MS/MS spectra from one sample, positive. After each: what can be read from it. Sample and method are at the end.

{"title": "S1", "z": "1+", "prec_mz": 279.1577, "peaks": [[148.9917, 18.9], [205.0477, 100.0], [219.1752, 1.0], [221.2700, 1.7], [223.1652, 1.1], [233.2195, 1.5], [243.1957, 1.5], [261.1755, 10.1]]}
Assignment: Ion formula C16H23O4+; adduct and structure open. This scan alone may not settle the call. Much of the strong signal is not assigned to this ion. Observed at 469 s.

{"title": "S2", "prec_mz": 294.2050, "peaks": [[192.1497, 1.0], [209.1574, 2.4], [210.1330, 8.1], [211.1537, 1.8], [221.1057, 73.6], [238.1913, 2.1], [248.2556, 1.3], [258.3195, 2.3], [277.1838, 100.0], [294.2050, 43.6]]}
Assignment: Best ion formula, uncertain: C17H28NO3+. Observed at 487 s.

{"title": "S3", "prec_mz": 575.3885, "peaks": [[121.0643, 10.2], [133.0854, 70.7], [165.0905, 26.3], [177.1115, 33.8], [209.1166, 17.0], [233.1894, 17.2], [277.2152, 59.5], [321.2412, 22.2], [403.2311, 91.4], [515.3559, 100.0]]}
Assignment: Fragments with one fitting formula: 133.0854 C6H13O3+. Possible markers: 133.0854 (polyethylene glycol unit). Candidate ion formulas, none certain: C29H55N2O9+ 0.18. Observed at 475 s.

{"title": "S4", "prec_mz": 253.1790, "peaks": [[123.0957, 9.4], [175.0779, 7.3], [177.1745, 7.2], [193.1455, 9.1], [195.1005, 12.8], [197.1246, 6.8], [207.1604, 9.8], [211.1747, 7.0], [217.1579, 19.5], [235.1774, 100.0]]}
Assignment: Ion formula C15H25O3+; adduct and structure open. This scan alone may not settle the call. Much of the strong signal is not assigned to this ion. Observed at 417 s.

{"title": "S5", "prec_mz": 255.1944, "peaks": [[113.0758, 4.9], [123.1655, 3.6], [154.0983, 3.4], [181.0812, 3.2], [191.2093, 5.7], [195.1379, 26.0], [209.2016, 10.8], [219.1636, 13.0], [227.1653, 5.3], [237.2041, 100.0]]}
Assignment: Ion formula C15H27O3+; adduct and structure open. This scan alone may not settle the call. Much of the strong signal is not assigned to this ion. Observed at 431 s.

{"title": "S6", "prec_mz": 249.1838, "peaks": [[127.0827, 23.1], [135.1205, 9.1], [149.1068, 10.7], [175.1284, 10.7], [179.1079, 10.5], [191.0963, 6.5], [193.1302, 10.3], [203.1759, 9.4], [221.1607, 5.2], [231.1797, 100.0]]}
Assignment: Best ion formula, uncertain: C16H25O2+. This scan alone may not settle the call. Much of the strong signal is not assigned to this ion. Observed at 477 s.

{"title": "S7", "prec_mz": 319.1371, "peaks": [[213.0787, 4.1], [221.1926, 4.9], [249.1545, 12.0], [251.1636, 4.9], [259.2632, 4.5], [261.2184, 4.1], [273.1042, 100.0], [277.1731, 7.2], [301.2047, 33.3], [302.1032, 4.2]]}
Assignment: Best ion formula, uncertain: C14H23O8+. This scan alone may not settle the call. Much of the strong signal is not assigned to this ion. Observed at 438 s.

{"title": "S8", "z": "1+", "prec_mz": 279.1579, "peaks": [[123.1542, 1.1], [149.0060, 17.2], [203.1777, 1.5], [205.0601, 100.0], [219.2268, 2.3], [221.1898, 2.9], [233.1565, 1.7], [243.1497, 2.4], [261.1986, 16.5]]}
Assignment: Ion formula C16H23O4+; adduct and structure open. This scan alone may not settle the call. Much of the strong signal is not assigned to this ion. Observed at 409 s.

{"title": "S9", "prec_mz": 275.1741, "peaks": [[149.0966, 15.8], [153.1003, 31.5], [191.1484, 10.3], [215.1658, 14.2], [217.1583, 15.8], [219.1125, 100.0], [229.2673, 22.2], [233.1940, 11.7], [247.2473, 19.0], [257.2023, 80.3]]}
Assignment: Likely formula C16H22N2O2 ([M+H]+, ion C16H23N2O2+). Observed at 437 s.

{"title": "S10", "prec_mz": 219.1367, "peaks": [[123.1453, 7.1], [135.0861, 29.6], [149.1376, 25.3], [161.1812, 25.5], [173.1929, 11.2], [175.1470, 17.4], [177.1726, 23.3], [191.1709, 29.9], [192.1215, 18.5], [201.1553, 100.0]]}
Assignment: Ion formula C14H19O2+; adduct and structure open. This scan alone may not settle the call. Observed at 473 s.

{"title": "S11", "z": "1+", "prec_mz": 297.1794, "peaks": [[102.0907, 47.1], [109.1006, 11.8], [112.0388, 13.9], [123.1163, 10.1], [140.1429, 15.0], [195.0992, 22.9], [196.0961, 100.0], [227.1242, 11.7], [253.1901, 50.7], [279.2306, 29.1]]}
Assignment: Likely formula C15H24N2O4 ([M+H]+, ion C15H25N2O4+). This scan alone may not settle the call. Confidence 0.71. Observed at 414 s.
Peaks:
  253.1901: C14H25N2O2+ loss of CO2
  196.0961: C10H14NO3+
  140.1429: C9H18N+
  123.1163: C9H15+
  112.0388: C5H6NO2+
  109.1006: C8H13+
  102.0907: C5H12NO+

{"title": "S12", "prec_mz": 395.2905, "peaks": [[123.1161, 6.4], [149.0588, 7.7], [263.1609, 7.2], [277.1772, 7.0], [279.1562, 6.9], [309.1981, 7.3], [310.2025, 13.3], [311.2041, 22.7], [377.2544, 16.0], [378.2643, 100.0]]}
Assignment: Neutral losses: NH3 to 378.2643. Candidate ion formulas, none certain: C22H39N2O4+ 0.58. If right, neutral C22H38N2O4, [M+H]+. Under C22H39N2O4+: fragments: 378.2643 C22H36NO4+, 149.0588 C9H9O2+, 123.1161 C9H15+. Observed at 405 s.

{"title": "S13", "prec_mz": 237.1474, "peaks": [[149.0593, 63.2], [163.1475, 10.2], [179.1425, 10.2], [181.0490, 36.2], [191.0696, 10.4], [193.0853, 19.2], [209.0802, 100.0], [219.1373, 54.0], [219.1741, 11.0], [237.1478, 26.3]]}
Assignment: Likely formula C14H20O3 ([M+H]+, ion C14H21O3+). Observed at 400 s.

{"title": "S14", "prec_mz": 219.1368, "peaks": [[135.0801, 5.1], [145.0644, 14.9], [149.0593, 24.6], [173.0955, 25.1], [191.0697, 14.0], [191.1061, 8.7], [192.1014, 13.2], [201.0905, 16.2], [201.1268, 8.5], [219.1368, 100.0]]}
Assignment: Likely formula C14H18O2 ([M+H]+, ion C14H19O2+). Confidence 0.88. Observed at 394 s.
Peaks:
  219.1368: C14H19O2+ precursor
  201.1268: C14H17O+ loss of H2O
  191.1061: C12H15O2+ loss of C2H4
  173.0955: C12H13O+ loss of C2H6O
  149.0593: C9H9O2+ loss of C5H10
  145.0644: C10H9O+ loss of C4H10O
  135.0801: C9H11O+ loss of C5H8O

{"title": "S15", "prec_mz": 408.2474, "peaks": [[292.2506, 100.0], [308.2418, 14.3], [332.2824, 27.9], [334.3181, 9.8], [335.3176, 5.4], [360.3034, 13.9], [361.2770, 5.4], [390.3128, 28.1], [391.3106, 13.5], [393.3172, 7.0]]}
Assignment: Best ion formula, uncertain: C21H34N3O5+. Another ion of the same compound would help confirm this. Confidence 0.59. Observed at 426 s.
Peaks:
  292.2506: C18H32N2O+•

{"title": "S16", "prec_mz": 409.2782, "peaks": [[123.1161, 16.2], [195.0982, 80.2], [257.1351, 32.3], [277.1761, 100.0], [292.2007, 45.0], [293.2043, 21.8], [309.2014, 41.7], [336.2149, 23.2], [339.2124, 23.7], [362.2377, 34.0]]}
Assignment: Fragments with one fitting formula: 123.1161 C9H15+. Observed at 397 s.

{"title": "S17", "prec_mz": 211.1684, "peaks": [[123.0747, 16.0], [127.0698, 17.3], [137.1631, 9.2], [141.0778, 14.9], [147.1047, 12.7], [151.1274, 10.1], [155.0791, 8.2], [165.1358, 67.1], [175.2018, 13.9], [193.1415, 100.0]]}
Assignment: Ion formula C13H23O2+; adduct and structure open. This scan alone may not settle the call. Much of the strong signal is not assigned to this ion. Observed at 411 s.

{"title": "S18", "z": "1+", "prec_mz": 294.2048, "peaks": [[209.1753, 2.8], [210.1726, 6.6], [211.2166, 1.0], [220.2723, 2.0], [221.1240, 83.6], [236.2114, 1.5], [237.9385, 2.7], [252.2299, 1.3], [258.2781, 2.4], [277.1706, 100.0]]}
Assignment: Best ion formula, uncertain: C17H28NO3+. This scan alone may not settle the call. Much of the strong signal is not assigned to this ion. Observed at 397 s.

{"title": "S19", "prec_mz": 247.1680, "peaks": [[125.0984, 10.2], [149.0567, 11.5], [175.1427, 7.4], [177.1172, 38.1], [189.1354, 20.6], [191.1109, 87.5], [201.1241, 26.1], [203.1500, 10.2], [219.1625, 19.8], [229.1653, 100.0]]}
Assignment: Ion formula C16H23O2+; adduct and structure open. This scan alone may not settle the call. Much of the strong signal is not assigned to this ion. Observed at 506 s.

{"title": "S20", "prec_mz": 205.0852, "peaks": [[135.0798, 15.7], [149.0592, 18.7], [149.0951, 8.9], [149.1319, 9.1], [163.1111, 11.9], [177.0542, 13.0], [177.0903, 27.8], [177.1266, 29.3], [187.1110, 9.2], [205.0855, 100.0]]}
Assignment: Best ion formula, uncertain: C12H13O3+. Confidence 0.71. Observed at 413 s.
Peaks:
  205.0855: C12H13O3+ precursor
  177.0903: C11H13O2+ loss of CO
  177.0542: C10H9O3+ loss of C2H4
  149.0951: C10H13O+ loss of C2O2
  149.0592: C9H9O2+ loss of C3H4O
  135.0798: C9H11O+ loss of C3H2O2

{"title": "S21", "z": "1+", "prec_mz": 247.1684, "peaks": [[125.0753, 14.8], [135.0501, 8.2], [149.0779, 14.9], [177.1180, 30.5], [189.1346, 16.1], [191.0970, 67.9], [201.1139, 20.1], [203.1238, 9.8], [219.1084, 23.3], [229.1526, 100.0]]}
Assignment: Ion formula C16H23O2+; adduct and structure open. This scan alone may not settle the call. Much of the strong signal is not assigned to this ion. Observed at 441 s.

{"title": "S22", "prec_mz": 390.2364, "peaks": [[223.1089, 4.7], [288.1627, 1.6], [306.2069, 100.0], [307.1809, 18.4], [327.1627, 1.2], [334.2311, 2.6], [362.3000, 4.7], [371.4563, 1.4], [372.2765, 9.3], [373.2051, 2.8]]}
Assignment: Ion formula C21H32N3O4+; adduct and structure open. This scan alone may not settle the call. Observed at 429 s.

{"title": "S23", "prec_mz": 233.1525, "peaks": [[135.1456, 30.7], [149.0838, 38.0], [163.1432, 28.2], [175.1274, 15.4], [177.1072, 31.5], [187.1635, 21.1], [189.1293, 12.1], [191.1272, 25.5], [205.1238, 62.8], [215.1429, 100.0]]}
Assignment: Best ion formula, uncertain: C15H21O2+. Observed at 456 s.

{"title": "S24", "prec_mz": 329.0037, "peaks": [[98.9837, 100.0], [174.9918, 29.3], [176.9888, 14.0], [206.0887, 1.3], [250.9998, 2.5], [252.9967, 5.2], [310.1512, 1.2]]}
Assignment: Best ion formula, uncertain: C9H19Cl3O4P+. The selected precursor is its M+2 isotope peak. Confidence 0.58. Observed at 491 s.

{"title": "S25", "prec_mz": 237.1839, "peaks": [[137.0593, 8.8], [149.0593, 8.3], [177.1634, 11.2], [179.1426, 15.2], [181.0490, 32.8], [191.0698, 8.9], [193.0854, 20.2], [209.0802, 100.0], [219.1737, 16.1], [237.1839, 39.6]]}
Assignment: Likely formula C15H24O2 ([M+H]+, ion C15H25O2+). Much of the strong signal is not assigned to this ion. Observed at 466 s.

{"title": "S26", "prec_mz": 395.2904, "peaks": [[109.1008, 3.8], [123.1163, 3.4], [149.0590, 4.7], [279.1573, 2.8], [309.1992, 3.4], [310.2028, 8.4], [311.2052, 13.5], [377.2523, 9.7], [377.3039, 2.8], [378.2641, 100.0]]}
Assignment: Neutral losses: NH3 to 378.2641. Candidate ion formulas, none certain: C22H39N2O4+ 0.59. Under C22H39N2O4+: fragments: 378.2641 C22H36NO4+, 149.0590 C9H9O2+. Observed at 465 s.

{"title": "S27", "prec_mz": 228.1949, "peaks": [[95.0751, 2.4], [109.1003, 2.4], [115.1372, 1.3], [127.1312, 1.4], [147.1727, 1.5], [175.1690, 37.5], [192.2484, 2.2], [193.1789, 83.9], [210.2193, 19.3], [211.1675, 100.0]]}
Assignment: Ion formula C13H26NO2+; adduct and structure open. This scan alone may not settle the call. Confidence 0.97. Observed at 421 s.
Peaks:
  211.1675: C13H23O2+ loss of NH3
  175.1690: C10H23O2+ loss of C3H3N

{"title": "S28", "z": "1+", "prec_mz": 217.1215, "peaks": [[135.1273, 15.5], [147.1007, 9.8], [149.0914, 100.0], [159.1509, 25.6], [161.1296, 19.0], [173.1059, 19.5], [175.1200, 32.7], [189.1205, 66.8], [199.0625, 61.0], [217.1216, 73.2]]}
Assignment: Ion formula C14H17O2+; adduct and structure open. This scan alone may not settle the call. Much of the strong signal is not assigned to this ion. Observed at 409 s.

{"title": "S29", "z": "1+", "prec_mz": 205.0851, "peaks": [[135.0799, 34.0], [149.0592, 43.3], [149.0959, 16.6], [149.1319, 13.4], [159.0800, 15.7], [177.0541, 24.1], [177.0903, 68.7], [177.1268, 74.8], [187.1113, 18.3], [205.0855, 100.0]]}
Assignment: Best ion formula, uncertain: C12H13O3+. Confidence 0.71. Observed at 474 s.
Peaks:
  205.0855: C12H13O3+ precursor
  177.0903: C11H13O2+ loss of CO
  177.0541: C10H9O3+ loss of C2H4
  159.0800: C11H11O+ loss of CH2O2
  149.0959: C10H13O+ loss of C2O2
  149.0592: C9H9O2+ loss of C3H4O
  135.0799: C9H11O+ loss of C3H2O2

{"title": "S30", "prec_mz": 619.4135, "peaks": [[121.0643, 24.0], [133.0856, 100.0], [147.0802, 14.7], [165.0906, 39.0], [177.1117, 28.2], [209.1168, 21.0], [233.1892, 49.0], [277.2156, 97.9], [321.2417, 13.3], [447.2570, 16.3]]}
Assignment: Fragments with one fitting formula: 133.0856 C6H13O3+, 121.0643 C8H9O+. Possible markers: 133.0856 (polyethylene glycol unit). Candidate ion formulas, none certain: C31H59N2O10+ 0.42. Observed at 471 s.

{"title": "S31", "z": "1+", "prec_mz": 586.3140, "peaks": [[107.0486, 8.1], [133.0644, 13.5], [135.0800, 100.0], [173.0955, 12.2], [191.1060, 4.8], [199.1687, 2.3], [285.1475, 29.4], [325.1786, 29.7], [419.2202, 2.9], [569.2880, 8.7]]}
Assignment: Tentatively CC(C)(c1ccc(O)cc1)c1ccc(OCC(O)COc2ccc(C(C)(C)c3ccc(OCC4CO4)cc3)cc2)cc1 or a related isomer (C36H40O6, [M+NH4]+). Class: Benzene and substituted derivatives. Confidence 0.50. Observed at 443 s.
Candidates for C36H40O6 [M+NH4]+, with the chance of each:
  CC(C)(c1ccc(O)cc1)c1ccc(OCC(O)COc2ccc(C(C)(C)c3ccc(OCC4CO4)cc3)cc2)cc1, p=0.39
  CC1(C)c2ccc(cc2)OCC(O)COc2ccc(cc2)C(C)(C)c2ccc(cc2)OCC(O)COc2ccc1cc2, p=0.32
  something else, p=0.29
Peaks:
  569.2880: C36H41O6+ loss of NH3
  325.1786: C21H25O3+
  285.1475: C18H21O3+
  191.1060: C12H15O2+
  173.0955: C12H13O+
  135.0800: C9H11O+
  133.0644: C9H9O+
  107.0486: C7H7O+

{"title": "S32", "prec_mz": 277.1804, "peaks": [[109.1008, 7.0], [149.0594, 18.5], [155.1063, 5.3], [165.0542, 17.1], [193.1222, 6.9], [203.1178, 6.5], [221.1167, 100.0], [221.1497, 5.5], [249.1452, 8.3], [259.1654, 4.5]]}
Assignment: Likely formula C17H24O3 ([M+H]+, ion C17H25O3+). Confidence 0.78. Observed at 415 s.
Peaks:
  221.1167: C13H17O3+ loss of C4H8
  193.1222: C12H17O2+ loss of C5H8O
  165.0542: C9H9O3+
  155.1063: C9H15O2+
  149.0594: C9H9O2+
  109.1008: C8H13+

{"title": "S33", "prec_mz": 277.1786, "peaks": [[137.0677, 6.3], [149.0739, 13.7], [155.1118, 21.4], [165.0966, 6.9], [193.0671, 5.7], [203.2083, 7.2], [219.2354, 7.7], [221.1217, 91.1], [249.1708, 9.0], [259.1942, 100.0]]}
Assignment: Ion formula C17H25O3+; adduct and structure open. This scan alone may not settle the call. Much of the strong signal is not assigned to this ion. Observed at 475 s.

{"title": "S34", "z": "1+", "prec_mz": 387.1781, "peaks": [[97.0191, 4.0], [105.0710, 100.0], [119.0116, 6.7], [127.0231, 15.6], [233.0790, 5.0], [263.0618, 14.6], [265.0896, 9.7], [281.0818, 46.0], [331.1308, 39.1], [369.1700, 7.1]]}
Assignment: Best ion formula, uncertain: C22H27O6+. This scan alone may not settle the call. Observed at 413 s.

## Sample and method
Species: Homo sapiens
Mass spectrometer: LTQ Orbitrap Velos
Study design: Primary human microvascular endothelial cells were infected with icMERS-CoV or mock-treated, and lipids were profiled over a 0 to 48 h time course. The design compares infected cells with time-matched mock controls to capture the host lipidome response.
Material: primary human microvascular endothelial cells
Treatment: mock infection
Time: 0 h
Extract: MPLEx chloroform phase (lipids)
Method: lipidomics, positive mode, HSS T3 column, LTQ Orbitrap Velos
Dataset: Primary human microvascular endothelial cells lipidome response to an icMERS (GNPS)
